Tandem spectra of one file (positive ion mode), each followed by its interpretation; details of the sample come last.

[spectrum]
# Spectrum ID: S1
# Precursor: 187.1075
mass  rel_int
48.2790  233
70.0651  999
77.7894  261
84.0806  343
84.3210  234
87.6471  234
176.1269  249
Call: C8H15N2O3+; most likely C8H14N2O3 as [M+H]+. No structure assigned. Eluted at 17.6 min. Collision energy 50.
Candidates for C8H14N2O3 [M+H]+, with the chance of each: Alanyl-proline, CC(N)C(=O)N1CCCC1C(=O)O 0.35; something else 0.65
Annotated peaks: m/z 84.0806 C5H10N+; m/z 70.0651 C4H8N+

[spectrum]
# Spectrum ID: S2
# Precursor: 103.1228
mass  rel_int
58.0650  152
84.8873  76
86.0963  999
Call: C5H15N2+; most likely C5H14N2 as [M+H]+. No structure assigned. Eluted at 17.6 min. Collision energy 50.
Candidates for C5H14N2 [M+H]+, with the chance of each: Dimethylaminopropylamine, CN(C)CCCN 0.30; N-Isopropylethylenediamine, CC(C)NCCN 0.08; Cadaverine, NCCCCCN 0.04; 2-methylbutane-1,1-diamine, CCC(C)C(N)N 0.04; something else 0.54
Annotated peaks: m/z 86.0963 C5H12N+ loss of NH3; m/z 58.0650 C3H8N+ loss of C2H7N

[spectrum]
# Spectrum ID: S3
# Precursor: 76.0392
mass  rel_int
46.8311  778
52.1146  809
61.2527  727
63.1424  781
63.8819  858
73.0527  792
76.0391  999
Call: Best ion formula, uncertain: C2H6NO2+. This scan alone may not settle the call. Some main peaks are unassigned, so the spectrum may be mixed. Eluted at 17.6 min. Collision energy 50.

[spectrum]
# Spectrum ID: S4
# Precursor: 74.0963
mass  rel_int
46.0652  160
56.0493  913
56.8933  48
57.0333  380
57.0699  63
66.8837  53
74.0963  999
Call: C4H12N+; most likely C4H11N as [M+H]+. No structure assigned. The spectrum may be mixed. Eluted at 17.6 min. Collision energy 50.

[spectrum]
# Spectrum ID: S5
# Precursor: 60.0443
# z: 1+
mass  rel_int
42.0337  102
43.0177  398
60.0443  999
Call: Likely Acetamide, CC(N)=O (C2H5NO, [M+H]+). Eluted at 17.6 min. Collision energy 50.
Candidates for C2H5NO [M+H]+, with the chance of each: Acetamide, CC(N)=O 0.81; something else 0.19
Annotated peaks: m/z 60.0443 C2H6NO+ precursor; m/z 43.0177 C2H3O+ loss of NH3; m/z 42.0337 C2H4N+ loss of H2O

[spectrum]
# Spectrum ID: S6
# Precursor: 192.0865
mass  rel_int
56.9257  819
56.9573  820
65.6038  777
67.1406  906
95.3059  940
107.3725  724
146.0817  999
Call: Composition C7H14NO5+; not identified further. Some main peaks are unassigned, so the spectrum may be mixed. Eluted at 17.6 min. Collision energy 50.

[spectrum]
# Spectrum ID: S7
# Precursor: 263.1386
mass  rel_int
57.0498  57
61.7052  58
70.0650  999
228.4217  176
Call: C14H19N2O3+; most likely C14H18N2O3 as [M+H]+. No structure assigned. This scan alone may not settle the call. Eluted at 17.6 min. Collision energy 50.
Candidates for C14H18N2O3 [M+H]+, with the chance of each: Prolylyphenylalanine, O=C(O)C(Cc1ccccc1)NC(=O)C1CCCN1 0.29; something else 0.71
Annotated peaks: m/z 70.0650 C4H8N+

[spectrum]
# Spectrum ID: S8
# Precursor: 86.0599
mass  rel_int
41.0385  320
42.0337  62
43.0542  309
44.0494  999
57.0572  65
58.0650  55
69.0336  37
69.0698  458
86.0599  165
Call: C4H8NO+; most likely C4H7NO as [M+H]+. No structure assigned. The spectrum may be mixed. Eluted at 17.6 min. Collision energy 50.
Candidates for C4H7NO [M+H]+, with the chance of each: pyrrolidin-3-one, O=C1CCNC1 0.10; 2-methylazetidin-3-one, CC1NCC1=O 0.03; something else 0.87
Annotated peaks: m/z 86.0599 C4H8NO+ precursor; m/z 58.0650 C3H8N+ loss of CO; m/z 44.0494 C2H6N+ loss of C2H2O; m/z 43.0542 C3H7+ loss of HNCO; m/z 42.0337 C2H4N+ loss of C2H4O; m/z 41.0385 C3H5+ loss of CH3NO

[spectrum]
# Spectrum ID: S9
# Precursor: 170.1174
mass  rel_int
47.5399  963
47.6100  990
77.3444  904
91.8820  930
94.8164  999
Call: Composition C9H16NO2+; not identified further. This scan alone may not settle the call. Some main peaks are unassigned, so the spectrum may be mixed. Eluted at 17.6 min. Collision energy 50.

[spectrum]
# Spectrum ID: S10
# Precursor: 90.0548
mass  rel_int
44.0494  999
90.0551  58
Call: Tentatively Alanine, CC(N)C(=O)O (C3H7NO2, [M+H]+). Eluted at 17.6 min. Collision energy 50.
Candidates for C3H7NO2 [M+H]+, with the chance of each: Alanine, CC(N)C(=O)O 0.51; Sarcosine, CNCC(=O)O 0.13; something else 0.36
Annotated peaks: m/z 90.0551 C3H8NO2+ precursor; m/z 44.0494 C2H6N+ loss of CH2O2

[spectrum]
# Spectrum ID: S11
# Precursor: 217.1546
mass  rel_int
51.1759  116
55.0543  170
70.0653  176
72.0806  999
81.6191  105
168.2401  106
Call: C10H21N2O3+; most likely C10H20N2O3 as [M+H]+. No structure assigned. Likely class: Carboxylic acids and derivatives. Eluted at 17.6 min. Collision energy 50.
Candidates for C10H20N2O3 [M+H]+, with the chance of each: Valylvaline, CC(C)C(N)C(=O)NC(C(=O)O)C(C)C 0.15; something else 0.85
Annotated peaks: m/z 72.0806 C4H10N+; m/z 70.0653 C4H8N+; m/z 55.0543 C4H7+

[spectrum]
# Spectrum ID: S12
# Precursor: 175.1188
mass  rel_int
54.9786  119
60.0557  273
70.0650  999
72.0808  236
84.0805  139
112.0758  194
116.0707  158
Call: Likely Arginine, NC(N)=NCCCC(N)C(=O)O (C6H14N4O2, [M+H]+). Eluted at 17.6 min. Collision energy 50.
Candidates for C6H14N4O2 [M+H]+, with the chance of each: Arginine, NC(N)=NCCCC(N)C(=O)O 0.79; something else 0.21
Annotated peaks: m/z 116.0707 C5H10NO2+ from *CCCC(N)C(=O)O; m/z 84.0805 C5H10N+ loss of CH5N3O2; m/z 72.0808 C4H10N+; m/z 70.0650 C4H8N+

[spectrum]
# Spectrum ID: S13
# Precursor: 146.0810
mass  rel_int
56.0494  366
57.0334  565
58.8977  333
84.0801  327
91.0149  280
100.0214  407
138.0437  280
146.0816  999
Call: Composition C6H12NO3+; not identified further. This scan alone may not settle the call. Eluted at 17.6 min. Collision energy 50.

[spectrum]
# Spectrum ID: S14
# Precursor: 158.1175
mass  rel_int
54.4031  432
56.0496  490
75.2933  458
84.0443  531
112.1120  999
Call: C8H16NO2+; most likely C8H15NO2 as [M+H]+. No structure assigned. Eluted at 17.6 min. Collision energy 50.
Annotated peaks: m/z 112.1120 C7H14N+ loss of CH2O2; m/z 84.0443 C4H6NO+ loss of C4H10O; m/z 56.0496 C3H6N+

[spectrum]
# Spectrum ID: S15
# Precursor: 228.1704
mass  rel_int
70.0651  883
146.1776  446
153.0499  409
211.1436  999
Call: Composition C11H22N3O2+; not identified further. Eluted at 17.6 min. Collision energy 50.
Candidates for C11H18N2O2 [M+NH4]+, with the chance of each: Cyclo(proline-leucine), CC(C)CC1NC(=O)C2CCCN2C1=O 0.30; something else 0.70
Annotated peaks: m/z 211.1436 C11H19N2O2+ loss of NH3; m/z 70.0651 C4H8N+

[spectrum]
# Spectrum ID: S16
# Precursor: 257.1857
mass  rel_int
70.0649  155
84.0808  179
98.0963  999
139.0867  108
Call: Best ion formula, uncertain: C13H25N2O3+. The spectrum may be mixed. Eluted at 17.6 min. Collision energy 50.
Annotated peaks: m/z 139.0867 C7H11N2O+; m/z 98.0963 C6H12N+; m/z 84.0808 C5H10N+; m/z 70.0649 C4H8N+

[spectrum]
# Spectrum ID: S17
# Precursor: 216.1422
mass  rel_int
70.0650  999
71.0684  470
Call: Tentatively H-Pro-Val-OH, CC(C)C(NC(=O)C1CCCN1)C(=O)O or a related isomer (C10H18N2O3, [M+H]+). Likely class: Carboxylic acids and derivatives. What was isolated is the M+1 isotope of that ion. Eluted at 17.6 min. Collision energy 50.

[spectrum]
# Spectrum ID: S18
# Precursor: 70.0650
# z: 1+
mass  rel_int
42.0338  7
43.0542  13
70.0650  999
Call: C4H8N+; most likely C4H7N as [M+H]+. No structure assigned. Eluted at 17.6 min. Collision energy 50.
Candidates for C4H7N [M+H]+, with the chance of each: Butyronitrile, CCCC#N 0.13; 2-methylcyclopropan-1-imine, CC1CC1=N 0.05; Isobutyronitrile, CC(C)C#N 0.04; something else 0.78
Annotated peaks: m/z 70.0650 C4H8N+ precursor; m/z 43.0542 C3H7+ loss of HCN; m/z 42.0338 C2H4N+ loss of C2H4

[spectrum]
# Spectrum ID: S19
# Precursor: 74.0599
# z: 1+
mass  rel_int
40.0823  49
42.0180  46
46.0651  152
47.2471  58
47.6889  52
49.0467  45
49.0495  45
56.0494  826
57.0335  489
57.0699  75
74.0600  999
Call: C3H8NO+; most likely C3H7NO as [M+H]+. No structure assigned. Eluted at 17.6 min. Collision energy 50.
Candidates for C3H7NO [M+H]+, with the chance of each: Aminoacetone, CC(=O)CN 0.39; Propanamide, CCC(N)=O 0.09; 2-aminoprop-2-en-1-ol, C=C(N)CO 0.03; something else 0.49
Annotated peaks: m/z 74.0600 C3H8NO+ precursor; m/z 57.0335 C3H5O+ loss of NH3; m/z 56.0494 C3H6N+ loss of H2O; m/z 46.0651 C2H8N+ loss of CO

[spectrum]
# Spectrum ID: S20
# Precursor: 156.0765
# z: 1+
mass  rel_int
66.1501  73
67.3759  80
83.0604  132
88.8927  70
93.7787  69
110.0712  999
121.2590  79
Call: C6H10N3O2+; most likely C6H9N3O2 as [M+H]+. No structure assigned. Eluted at 17.6 min. Collision energy 50.
Candidates for C6H9N3O2 [M+H]+, with the chance of each: histidine, NC(Cc1c[nH]cn1)C(=O)O 0.34; something else 0.66
Annotated peaks: m/z 110.0712 C5H8N3+ loss of CH2O2; m/z 83.0604 C4H7N2+ loss of C2H3NO2

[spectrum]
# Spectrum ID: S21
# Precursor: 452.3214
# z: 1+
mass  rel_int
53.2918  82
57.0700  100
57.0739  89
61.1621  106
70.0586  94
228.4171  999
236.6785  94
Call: Best ion formula, uncertain: C22H46NO8+. Some main peaks are unassigned, so the spectrum may be mixed. Eluted at 17.6 min. Collision energy 50.

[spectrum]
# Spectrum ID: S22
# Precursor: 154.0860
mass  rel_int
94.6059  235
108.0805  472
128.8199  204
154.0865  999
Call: Composition C8H12NO2+; not identified further. This scan alone may not settle the call. Eluted at 17.6 min. Collision energy 50.
Annotated peaks: m/z 154.0865 C8H12NO2+ precursor; m/z 108.0805 C7H10N+ loss of CH2O2

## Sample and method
Mass spectrometer: Thermo Orbitrap Exploris 240
Run type: pooled QC
Sample: material: Bacterial cells
Data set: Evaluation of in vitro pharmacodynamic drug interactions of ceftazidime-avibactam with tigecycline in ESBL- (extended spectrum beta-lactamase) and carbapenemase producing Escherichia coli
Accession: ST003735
